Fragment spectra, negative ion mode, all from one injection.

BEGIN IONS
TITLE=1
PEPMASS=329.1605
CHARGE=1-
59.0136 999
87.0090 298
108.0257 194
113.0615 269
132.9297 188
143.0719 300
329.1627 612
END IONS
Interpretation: Not annotated. The spectrum may be mixed. Elutes at 731 s. Energy setting: 30.

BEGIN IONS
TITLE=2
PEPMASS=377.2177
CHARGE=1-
57.0348 563 C3H5O-
59.0139 999 C2H3O2-
59.1178 472
340.2102 511
357.4969 483
END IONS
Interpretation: Ion formula probably C18H33O8-. Confidence 0.87. The spectrum may be mixed. Elutes at 732 s. Energy setting: 30.

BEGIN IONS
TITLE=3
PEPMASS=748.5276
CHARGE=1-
88.1074 44
187.9313 44
201.8676 43
303.2326 999 C20H31O2-
303.2737 58
462.2999 131 C23H45NO6P-
748.5325 80 C43H75NO7P- (precursor)
END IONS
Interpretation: Likely formula C43H76NO7P ([M-H]-, ion C43H75NO7P-). Likely class: Glycerophospholipids. Confidence 0.80. Elutes at 739 s. Energy setting: 30.

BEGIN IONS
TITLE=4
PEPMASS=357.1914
52.3499 253
57.1036 251
59.0139 999 C2H3O2-
61.4343 251
83.4233 245
87.0092 532 C3H3O3-
339.6374 242
357.1906 280 C18H29O7- (precursor)
END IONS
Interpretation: Composition C18H29O7-; not identified further. Confidence 0.97. The spectrum may be mixed. Elutes at 725 s. Energy setting: 30.

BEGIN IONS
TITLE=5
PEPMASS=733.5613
121.0295 184 C7H5O2-
196.0391 43
203.1815 34
257.2278 229 C19H29-
301.2173 999 C20H29O2-
432.2895 117
450.2990 195 C26H42O6-•
END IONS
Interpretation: Ion formula probably C44H77O8-. Confidence 0.60. Elutes at 747 s. Energy setting: 30.

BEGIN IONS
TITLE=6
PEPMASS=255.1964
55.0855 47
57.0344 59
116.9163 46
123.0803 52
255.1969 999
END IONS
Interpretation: Ion formula probably C15H27O3-. The spectrum may be mixed. Elutes at 731 s. Energy setting: 30.

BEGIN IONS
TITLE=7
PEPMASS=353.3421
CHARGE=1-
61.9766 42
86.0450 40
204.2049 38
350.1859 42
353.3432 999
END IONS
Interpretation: Composition C23H45O2-; not identified further. A better scan would help confirm this. Elutes at 725 s. Energy setting: 30.

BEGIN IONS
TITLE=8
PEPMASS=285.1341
59.0139 999 C2H3O2-
87.0089 721 C3H3O3- (C11H18O3 lost)
126.9606 248
267.1996 465
285.1362 487 C14H21O6- (precursor)
END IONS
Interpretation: Ion formula probably C14H21O6-. Confidence 0.90. The spectrum may be mixed. Elutes at 735 s. Energy setting: 30.
Ranked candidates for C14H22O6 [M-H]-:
  2-(3,7-dimethylocta-2,6-dienoxy)-3-hydroxybutanedioic acid, CC(C)=CCCC(C)=CCOC(C(=O)O)C(O)C(=O)O: 0.18
  none of these: 0.82

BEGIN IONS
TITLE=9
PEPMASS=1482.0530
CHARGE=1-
279.2328 999 C18H31O2-
280.2350 276
281.2477 313 C18H33O2-
282.2539 74
478.2911 63
740.5267 171
741.5281 158
1240.0431 36
END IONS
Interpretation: Likely the lipid PE 36:3 (C41H76NO8P, [2M-H]-). Another ion of the same compound would help confirm this. Confidence 0.88. Elutes at 727 s. Energy setting: 30.

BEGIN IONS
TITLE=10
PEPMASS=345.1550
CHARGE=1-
53.3752 176
59.0138 999 C2H3O2-
87.0086 296 C3H3O3-
95.0505 189 C6H7O-
131.2314 173
END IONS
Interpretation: Ion formula probably C16H25O8-. Confidence 0.81. The spectrum may be mixed. Elutes at 724 s. Energy setting: 30.

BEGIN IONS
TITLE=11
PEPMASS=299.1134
59.0139 970 C2H3O2-
73.0296 429 C3H5O2-
87.0089 999 C3H3O3-
195.2032 365
196.8032 378
217.0035 494
299.1137 506 C14H19O7- (precursor)
END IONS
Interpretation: Ion formula probably C14H19O7-. Confidence 0.51. The spectrum may be mixed. Elutes at 734 s. Energy setting: 30.

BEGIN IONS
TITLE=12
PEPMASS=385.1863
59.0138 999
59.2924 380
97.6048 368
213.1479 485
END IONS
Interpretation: Composition C19H29O8-; not identified further. A better scan would help confirm this. The spectrum may be mixed. Elutes at 726 s. Energy setting: 30.

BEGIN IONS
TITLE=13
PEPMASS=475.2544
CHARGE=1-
57.0348 224 C3H5O-
59.0139 999 C2H3O2-
126.1061 173
133.9938 177
217.1842 180
244.9785 173
END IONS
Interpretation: Composition C23H39O10-; not identified further. A better scan would help confirm this. Confidence 0.91. The spectrum may be mixed. Elutes at 729 s. Energy setting: 30.

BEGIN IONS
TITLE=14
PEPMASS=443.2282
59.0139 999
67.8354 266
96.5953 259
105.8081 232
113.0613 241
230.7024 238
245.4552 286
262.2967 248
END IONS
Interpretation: Ion formula probably C22H35O9-. Another ion of the same compound would help confirm this. Much of the strong signal is not assigned to this ion. The spectrum may be mixed. Elutes at 727 s. Energy setting: 30.

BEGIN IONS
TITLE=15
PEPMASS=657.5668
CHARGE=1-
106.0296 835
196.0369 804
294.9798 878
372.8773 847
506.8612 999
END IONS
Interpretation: Reads as inorganic or metal-containing ion. Confidence 0.65. Elutes at 728 s. Energy setting: 30.

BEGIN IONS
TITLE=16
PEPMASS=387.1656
59.0137 999 C2H3O2-
87.0088 226 C3H3O3-
280.1017 123
292.2676 142
301.9427 128
END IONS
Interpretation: Ion formula probably C18H27O9-. Confidence 0.90. The spectrum may be mixed. Elutes at 733 s. Energy setting: 30.

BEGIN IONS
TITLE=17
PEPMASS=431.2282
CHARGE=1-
57.0348 262 C3H5O-
59.0140 999 C2H3O2-
87.0088 425 C3H3O3-
160.8097 219
197.2021 232
212.9016 218
244.0955 288 C11H16O6-•
250.1025 220
264.8537 238
344.4282 261
END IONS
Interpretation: Ion formula probably C21H35O9-. Confidence 0.72. Elutes at 725 s. Energy setting: 30.

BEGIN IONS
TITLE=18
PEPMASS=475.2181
59.0140 999 C2H3O2-
67.0577 253
87.0085 298 C3H3O3-
198.9973 254
294.0503 257
366.7470 228
457.2873 245
END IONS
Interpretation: Composition C22H35O11-; not identified further. A better scan would help confirm this. Confidence 0.91. The spectrum may be mixed. Elutes at 743 s. Energy setting: 30.

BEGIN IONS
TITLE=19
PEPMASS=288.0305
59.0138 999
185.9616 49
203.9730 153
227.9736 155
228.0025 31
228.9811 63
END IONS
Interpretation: Formula candidates: C11H12Cl2N3O2-, score 0.22. The spectrum may be mixed. Elutes at 731 s. Energy setting: 30.

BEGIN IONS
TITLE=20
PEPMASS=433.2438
59.0139 999 C2H3O2-
87.0089 203 C3H3O3-
97.0665 241 C6H9O-
99.0457 264 C5H7O2-
244.9765 236
364.9481 151
415.9866 182
END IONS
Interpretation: Ion formula probably C21H37O9-. A better scan would help confirm this. Confidence 0.70. The spectrum may be mixed. Elutes at 747 s. Energy setting: 30.

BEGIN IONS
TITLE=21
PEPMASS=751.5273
78.9588 36
140.0116 46
269.2483 491 C17H33O2-
277.2151 54
295.2647 205 C19H35O2-
303.2327 999 C20H31O2-
303.2750 65
305.2481 418 C20H33O2-
463.2833 47 C23H44O7P-
466.3008 36
END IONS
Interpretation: Ion formula probably C43H76O8P-. Likely class: Glycerophospholipids. Confidence 0.86. Elutes at 742 s. Energy setting: 30.

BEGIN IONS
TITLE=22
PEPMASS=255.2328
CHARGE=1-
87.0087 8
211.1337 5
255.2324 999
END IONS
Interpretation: Ion formula probably C16H31O2-. A better scan would help confirm this. Elutes at 735 s. Energy setting: 30.

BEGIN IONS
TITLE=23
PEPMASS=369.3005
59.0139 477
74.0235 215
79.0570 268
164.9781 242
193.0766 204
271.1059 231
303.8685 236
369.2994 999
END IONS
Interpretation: Ion formula probably C22H41O4-. The spectrum may be mixed. Elutes at 733 s. Energy setting: 30.

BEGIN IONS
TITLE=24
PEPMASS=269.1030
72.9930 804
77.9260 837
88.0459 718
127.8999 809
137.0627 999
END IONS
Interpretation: Ion formula probably C13H17O6-. A better scan would help confirm this. The spectrum may be mixed. Elutes at 736 s. Energy setting: 30.

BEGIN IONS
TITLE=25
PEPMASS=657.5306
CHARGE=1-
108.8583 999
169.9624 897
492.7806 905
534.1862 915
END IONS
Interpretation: Reads as inorganic or metal-containing ion. Confidence 0.65. Elutes at 745 s. Energy setting: 30.

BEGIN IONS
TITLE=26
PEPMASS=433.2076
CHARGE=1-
59.0139 999 C2H3O2-
73.9498 194
143.0726 254
244.9761 285
END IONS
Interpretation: Ion formula probably C20H33O10-. Confidence 0.54. Elutes at 737 s. Energy setting: 30.

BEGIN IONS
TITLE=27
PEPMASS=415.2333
59.0138 999 C2H3O2-
61.0810 113
87.0089 287 C3H3O3-
143.0720 148 C7H11O3-
181.8485 122
211.0024 114
249.9185 130
328.1359 128
386.7900 114
415.2321 142 C21H35O8- (precursor)
END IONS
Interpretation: Composition C21H35O8-; not identified further. A better scan would help confirm this. Confidence 0.97. The spectrum may be mixed. Elutes at 736 s. Energy setting: 30.

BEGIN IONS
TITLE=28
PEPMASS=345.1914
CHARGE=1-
59.0139 999 C2H3O2-
87.0086 206 C3H3O3-
140.8696 141
173.1331 142 C13H17- (C4H12O7 lost)
210.0823 155
END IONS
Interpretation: Ion formula probably C17H29O7-. Confidence 0.77. The spectrum may be mixed. Elutes at 745 s. Energy setting: 30.

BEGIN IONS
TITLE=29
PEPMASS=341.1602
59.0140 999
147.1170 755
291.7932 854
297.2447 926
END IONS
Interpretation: Ion formula probably C17H25O7-. A better scan would help confirm this. The spectrum may be mixed. Elutes at 726 s. Energy setting: 30.

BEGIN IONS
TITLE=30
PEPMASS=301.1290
59.0139 999 C2H3O2-
73.0294 210 C3H5O2-
77.9077 184
87.0082 234 C3H3O3-
99.0451 260 C5H7O2-
257.1374 177
294.6785 218
END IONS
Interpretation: Ion formula probably C14H21O7-. Confidence 0.87. The spectrum may be mixed. Elutes at 733 s. Energy setting: 30.

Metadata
Organism: Caenorhabditis elegans
Instrument: Thermo Orbitrap ID-X Tribrid
Preparation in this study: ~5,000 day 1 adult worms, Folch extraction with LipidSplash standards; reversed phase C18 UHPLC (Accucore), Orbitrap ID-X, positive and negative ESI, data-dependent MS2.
Medium: NGM plates with OP50, 51 mM NaCl
Material: whole worms (day 1 adults)
Genotype: wild type
Time: day 1 adult
Method: negative mode lipidomics, C18
Project: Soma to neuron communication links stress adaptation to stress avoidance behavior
